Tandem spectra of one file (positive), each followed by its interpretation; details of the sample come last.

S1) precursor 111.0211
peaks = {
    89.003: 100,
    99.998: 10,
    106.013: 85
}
Tentative composition C2H8O3P+. This scan alone may not settle the call. Observed at 518 s.

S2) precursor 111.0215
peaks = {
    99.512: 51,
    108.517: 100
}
Tentative composition C2H8O3P+. This scan alone may not settle the call. Some main peaks are unassigned, so the spectrum may be mixed. Observed at 521 s.

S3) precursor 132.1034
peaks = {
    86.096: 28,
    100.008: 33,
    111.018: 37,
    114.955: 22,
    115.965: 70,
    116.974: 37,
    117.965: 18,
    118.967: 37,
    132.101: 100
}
Tentative composition C6H14NO2+. This scan alone may not settle the call. Some main peaks are unassigned, so the spectrum may be mixed. Observed at 526 s.

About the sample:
Species: Homo sapiens
MS platform: maXis
Preparation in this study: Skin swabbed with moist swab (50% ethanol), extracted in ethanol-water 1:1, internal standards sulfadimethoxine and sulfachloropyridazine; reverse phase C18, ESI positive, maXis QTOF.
Material: facial skin swab
Method: C18 reverse phase, ESI positive, maXis
Extract: ethanol-water 1:1
Clinical group: healthy
Data set: Shiseido skin samples
